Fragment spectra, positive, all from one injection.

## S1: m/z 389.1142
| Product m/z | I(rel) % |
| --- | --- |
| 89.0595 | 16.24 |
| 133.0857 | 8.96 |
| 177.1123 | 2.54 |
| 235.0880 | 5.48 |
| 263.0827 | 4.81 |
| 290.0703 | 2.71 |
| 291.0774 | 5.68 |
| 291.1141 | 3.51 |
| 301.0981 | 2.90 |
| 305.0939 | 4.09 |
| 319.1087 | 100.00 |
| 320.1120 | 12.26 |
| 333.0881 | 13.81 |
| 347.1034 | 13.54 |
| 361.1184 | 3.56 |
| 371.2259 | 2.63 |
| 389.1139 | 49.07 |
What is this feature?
Reads as metal adduct ion. Eluted at 2.7 min.

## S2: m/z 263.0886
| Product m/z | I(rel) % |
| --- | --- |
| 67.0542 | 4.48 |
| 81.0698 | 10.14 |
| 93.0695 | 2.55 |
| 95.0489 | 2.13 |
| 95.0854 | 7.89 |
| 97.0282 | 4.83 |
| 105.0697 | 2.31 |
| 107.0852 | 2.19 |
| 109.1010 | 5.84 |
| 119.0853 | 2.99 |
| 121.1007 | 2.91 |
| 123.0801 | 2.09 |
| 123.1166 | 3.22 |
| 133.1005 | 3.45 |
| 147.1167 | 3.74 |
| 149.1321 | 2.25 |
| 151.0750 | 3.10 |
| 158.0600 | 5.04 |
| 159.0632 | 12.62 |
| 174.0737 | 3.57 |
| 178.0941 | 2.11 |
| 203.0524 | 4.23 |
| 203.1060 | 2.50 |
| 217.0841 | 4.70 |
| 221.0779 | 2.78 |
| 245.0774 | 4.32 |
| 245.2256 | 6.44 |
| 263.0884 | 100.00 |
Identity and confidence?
Likely formula C12H16O5 ([M+Na]+, ion C12H16NaO5+). Eluted at 2.7 min.
Peaks: 263.0884 C12H16NaO5+ precursor | 245.0774 C12H14NaO4+ | 221.0779 C10H14NaO4+ | 159.0632 C5H12NaO4+ | 151.0750 C9H11O2+ | 133.1005 C10H13+ | 123.1166 C9H15+ | 123.0801 C8H11O+ | 119.0853 C9H11+ | 109.1010 C8H13+ | 107.0852 C8H11+ | 105.0697 C8H9+ | 97.0282 C5H5O2+ | 95.0854 C7H11+ | 95.0489 C6H7O+ | 93.0695 C7H9+ | 81.0698 C6H9+ | 67.0542 C5H7+

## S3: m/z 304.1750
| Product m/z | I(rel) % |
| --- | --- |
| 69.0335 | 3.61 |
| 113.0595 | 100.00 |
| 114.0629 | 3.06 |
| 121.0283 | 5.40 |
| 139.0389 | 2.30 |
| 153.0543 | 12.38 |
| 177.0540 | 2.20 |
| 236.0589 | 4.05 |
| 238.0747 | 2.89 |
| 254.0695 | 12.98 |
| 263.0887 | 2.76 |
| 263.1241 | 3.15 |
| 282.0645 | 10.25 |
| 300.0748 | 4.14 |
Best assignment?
[M+NH4]+ of C14H22O6; best candidate, uncertain: C=C(C)C(=O)OCCOCCOCCOC(=O)C(=C)C. Likely class: Carboxylic acids and derivatives. Eluted at 2.8 min.
Peaks: 153.0543 C8H9O3+ | 121.0283 C7H5O2+ | 113.0595 C6H9O2+
Possible structures for C14H22O6 [M+NH4]+ (probability): C=C(C)C(=O)OCCOCCOCCOC(=O)C(=C)C 0.63 | none of these 0.37

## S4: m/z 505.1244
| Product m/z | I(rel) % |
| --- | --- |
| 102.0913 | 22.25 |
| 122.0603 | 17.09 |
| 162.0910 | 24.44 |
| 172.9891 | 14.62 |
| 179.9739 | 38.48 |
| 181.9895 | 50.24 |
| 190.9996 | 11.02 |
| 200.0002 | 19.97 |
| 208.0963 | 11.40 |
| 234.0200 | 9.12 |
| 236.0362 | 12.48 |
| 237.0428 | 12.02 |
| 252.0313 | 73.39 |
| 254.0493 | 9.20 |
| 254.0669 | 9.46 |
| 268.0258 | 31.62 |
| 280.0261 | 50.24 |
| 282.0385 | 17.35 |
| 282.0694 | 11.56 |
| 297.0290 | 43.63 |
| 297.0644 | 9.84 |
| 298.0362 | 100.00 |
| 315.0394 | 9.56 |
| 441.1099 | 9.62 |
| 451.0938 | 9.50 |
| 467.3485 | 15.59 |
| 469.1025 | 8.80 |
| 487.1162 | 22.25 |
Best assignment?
Reads as iron adduct ion (FeC16H35NO11S+). Eluted at 2.8 min.

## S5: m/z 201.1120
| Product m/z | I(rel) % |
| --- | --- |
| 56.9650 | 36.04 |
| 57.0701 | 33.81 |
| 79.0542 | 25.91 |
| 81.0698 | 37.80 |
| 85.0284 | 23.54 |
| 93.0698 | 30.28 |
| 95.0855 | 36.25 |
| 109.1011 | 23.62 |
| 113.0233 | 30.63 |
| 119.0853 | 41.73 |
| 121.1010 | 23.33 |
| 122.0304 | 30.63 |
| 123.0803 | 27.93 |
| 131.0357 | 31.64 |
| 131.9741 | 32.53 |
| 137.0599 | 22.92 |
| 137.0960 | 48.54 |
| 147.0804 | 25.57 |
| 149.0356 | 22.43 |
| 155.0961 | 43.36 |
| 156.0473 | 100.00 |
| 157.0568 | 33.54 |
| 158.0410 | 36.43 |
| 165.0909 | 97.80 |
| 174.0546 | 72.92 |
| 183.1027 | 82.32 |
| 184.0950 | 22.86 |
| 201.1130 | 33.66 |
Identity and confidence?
The ion is C10H17O4+. A better scan would help confirm this. Eluted at 2.8 min.

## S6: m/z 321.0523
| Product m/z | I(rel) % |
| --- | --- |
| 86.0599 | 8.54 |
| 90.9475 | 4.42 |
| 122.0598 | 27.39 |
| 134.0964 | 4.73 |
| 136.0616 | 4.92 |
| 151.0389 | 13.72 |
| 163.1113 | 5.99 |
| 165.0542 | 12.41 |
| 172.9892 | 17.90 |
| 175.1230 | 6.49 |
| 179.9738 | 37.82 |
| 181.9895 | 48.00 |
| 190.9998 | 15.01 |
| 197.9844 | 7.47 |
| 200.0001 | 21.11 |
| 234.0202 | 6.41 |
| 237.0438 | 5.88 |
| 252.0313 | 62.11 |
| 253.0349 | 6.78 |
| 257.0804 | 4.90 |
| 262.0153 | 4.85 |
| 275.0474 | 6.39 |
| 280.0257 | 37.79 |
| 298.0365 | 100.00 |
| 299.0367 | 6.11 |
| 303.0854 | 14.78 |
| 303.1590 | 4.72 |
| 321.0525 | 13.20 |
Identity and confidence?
Reads as iron adduct ion (FeC13H17N2O4+). Eluted at 2.8 min.

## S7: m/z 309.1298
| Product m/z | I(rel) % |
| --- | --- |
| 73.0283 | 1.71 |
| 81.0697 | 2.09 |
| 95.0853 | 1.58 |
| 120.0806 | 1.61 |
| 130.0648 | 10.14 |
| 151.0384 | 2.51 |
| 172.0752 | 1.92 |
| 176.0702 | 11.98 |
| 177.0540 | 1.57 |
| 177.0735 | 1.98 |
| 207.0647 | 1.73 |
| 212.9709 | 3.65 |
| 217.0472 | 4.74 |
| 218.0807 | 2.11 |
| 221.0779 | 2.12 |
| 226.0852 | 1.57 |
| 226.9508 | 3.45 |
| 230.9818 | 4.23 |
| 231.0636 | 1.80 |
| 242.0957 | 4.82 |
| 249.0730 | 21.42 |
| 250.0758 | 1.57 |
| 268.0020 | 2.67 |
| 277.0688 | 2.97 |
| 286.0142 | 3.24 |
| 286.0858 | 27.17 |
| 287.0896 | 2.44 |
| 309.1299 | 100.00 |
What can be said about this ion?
Ion formula probably C14H22NaO6+. Another ion of the same compound would help confirm this. Eluted at 2.8 min.

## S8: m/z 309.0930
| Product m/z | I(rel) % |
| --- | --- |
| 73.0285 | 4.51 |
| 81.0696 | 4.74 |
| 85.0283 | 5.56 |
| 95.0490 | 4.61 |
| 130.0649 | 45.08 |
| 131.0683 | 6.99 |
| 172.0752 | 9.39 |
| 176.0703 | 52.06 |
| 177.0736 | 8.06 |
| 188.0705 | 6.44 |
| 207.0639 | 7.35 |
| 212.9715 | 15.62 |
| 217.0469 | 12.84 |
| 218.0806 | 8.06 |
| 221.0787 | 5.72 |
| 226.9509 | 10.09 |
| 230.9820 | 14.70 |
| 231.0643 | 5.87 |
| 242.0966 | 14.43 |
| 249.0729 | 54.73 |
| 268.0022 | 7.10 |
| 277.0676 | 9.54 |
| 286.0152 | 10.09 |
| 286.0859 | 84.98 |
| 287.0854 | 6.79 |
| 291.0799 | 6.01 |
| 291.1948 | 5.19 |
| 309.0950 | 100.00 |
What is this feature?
Reads as calcium adduct ion (CaC13H21N2O2S+). Eluted at 2.8 min.

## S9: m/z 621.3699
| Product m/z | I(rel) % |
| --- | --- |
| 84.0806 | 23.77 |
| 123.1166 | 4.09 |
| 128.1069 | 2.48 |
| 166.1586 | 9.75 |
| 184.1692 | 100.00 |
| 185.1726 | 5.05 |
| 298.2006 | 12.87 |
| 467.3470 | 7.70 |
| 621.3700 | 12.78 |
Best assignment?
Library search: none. No formula scored well. Small ions: 166.1586 C11H20N+, 84.0806 C5H10N+. Commonly read as 84.0806 (lysine or pipecolate immonium), though other structures fit. Eluted at 2.8 min.

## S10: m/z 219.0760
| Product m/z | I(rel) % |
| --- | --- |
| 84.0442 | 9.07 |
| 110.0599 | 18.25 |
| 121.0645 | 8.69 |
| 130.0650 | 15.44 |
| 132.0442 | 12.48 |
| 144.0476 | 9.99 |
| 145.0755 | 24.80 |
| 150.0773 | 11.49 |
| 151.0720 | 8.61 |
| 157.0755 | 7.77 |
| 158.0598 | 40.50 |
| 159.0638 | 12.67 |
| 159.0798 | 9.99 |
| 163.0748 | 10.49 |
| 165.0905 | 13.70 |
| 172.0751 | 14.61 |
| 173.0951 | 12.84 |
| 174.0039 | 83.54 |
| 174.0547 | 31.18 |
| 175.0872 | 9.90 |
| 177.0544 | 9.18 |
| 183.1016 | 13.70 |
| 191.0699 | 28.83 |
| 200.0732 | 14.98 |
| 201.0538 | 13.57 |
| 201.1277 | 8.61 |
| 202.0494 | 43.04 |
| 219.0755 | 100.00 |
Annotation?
Ion formula probably C11H11N2O3+. Eluted at 2.8 min.

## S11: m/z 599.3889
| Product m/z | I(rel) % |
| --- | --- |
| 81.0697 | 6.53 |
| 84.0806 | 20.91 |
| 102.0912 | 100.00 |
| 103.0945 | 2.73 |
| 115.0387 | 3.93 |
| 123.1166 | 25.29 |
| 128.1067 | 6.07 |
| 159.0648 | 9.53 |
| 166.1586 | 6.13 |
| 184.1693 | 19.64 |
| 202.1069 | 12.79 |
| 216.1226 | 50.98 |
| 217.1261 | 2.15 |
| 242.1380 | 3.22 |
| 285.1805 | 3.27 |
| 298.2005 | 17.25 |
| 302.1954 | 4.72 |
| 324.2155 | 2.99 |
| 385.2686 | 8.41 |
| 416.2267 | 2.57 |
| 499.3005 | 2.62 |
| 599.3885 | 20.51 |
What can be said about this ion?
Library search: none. Candidate ion formulas, none certain: C31H55N2O9+ (score 0.55, explains 98%). Assuming C31H55N2O9+: assigned ions: 385.2686 C20H37N2O5+, 302.1954 C15H28NO5+, 298.2005 C16H28NO4+, 216.1226 C10H18NO4+, 202.1069 C9H16NO4+, 184.1693 C11H22NO+, 166.1586 C11H20N+, 159.0648 C7H11O4+, 128.1067 C7H14NO+, 123.1166 C9H15+, 102.0912 C5H12NO+, 84.0806 C5H10N+, 81.0697 C6H9+. Eluted at 2.9 min.

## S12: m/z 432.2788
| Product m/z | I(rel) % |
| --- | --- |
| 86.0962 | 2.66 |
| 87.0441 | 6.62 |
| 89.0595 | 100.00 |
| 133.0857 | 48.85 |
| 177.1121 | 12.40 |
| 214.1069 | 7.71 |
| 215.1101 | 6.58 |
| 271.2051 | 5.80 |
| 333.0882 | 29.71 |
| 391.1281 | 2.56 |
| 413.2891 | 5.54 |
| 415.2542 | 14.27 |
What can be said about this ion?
[M+NH4]+ of C18H38O10, probably Nonaethylene glycol, OCCOCCOCCOCCOCCOCCOCCOCCOCCO. Likely class: Organooxygen compounds. Eluted at 2.9 min.
Peaks: 415.2542 C18H39O10+ | 214.1069 C10H16NO4+ | 177.1121 C8H17O4+ (*CCOCCOCCOCCO) | 133.0857 C6H13O3+ (*CCOCCOCCO) | 89.0595 C4H9O2+ (*CCOCCO) | 87.0441 C4H7O2+
Possible structures for C18H38O10 [M+NH4]+ (probability): Nonaethylene glycol, OCCOCCOCCOCCOCCOCCOCCOCCOCCO 0.84 | none of these 0.16

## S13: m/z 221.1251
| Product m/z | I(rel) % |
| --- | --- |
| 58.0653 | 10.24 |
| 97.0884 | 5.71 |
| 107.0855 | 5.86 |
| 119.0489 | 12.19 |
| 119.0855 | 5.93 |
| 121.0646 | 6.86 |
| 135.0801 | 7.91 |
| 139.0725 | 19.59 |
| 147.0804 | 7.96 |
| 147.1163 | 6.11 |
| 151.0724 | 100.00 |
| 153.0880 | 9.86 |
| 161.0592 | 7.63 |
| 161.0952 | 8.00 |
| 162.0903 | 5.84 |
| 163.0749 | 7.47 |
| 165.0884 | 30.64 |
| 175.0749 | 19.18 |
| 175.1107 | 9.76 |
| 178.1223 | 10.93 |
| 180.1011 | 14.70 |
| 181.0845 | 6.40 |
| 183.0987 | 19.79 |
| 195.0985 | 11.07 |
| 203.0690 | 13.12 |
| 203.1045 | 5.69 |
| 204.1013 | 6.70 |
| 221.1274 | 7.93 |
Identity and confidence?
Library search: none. No formula scored well. Small ions: 107.0855 C8H11+, 58.0653 C3H8N+. Eluted at 2.9 min.

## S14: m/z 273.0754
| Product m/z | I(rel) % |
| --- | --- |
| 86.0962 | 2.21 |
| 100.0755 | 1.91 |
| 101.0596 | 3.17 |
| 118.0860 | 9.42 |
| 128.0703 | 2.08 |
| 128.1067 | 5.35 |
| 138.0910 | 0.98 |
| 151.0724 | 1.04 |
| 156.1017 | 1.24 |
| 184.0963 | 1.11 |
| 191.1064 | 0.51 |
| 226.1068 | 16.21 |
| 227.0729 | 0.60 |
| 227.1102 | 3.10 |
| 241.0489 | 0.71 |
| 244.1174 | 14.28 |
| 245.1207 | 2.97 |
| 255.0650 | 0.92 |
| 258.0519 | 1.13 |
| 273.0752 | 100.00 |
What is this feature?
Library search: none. No formula scored well. Small ions: 156.1017 C8H14NO2+, 138.0910 C8H12NO+, 128.1067 C7H14NO+, 128.0703 C6H10NO2+, 118.0860 C5H12NO2+, 101.0596 C5H9O2+, 100.0755 C5H10NO+, 86.0962 C5H12N+. Eluted at 2.9 min.

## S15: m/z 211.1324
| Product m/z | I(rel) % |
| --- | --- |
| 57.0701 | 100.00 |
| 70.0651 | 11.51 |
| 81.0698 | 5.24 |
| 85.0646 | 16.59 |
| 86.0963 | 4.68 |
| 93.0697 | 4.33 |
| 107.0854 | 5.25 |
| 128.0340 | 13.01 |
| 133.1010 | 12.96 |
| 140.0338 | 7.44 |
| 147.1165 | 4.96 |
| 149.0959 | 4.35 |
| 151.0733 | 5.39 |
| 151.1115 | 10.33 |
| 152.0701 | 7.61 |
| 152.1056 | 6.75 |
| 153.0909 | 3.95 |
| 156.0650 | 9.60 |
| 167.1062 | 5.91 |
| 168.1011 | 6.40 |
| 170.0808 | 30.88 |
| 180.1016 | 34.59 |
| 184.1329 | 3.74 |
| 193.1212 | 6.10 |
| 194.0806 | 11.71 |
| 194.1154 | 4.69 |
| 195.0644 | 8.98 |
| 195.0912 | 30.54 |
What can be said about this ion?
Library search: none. No formula scored well. Neutral losses: C2H4O2 to 151.1115. Small ions: 152.0701 C8H10NO2+, 151.1115 C10H15O+, 133.1010 C10H13+, 107.0854 C8H11+, 85.0646 C5H9O+, 81.0698 C6H9+, 57.0701 C4H9+. Eluted at 2.9 min.

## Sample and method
Organism: Alternaria
MS platform: Q Exactive
Run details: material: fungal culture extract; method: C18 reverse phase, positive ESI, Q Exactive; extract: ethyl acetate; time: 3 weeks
Study: Chemical and Genetic Fungal Diversity
Tags: LCMS, ALTERNARIA
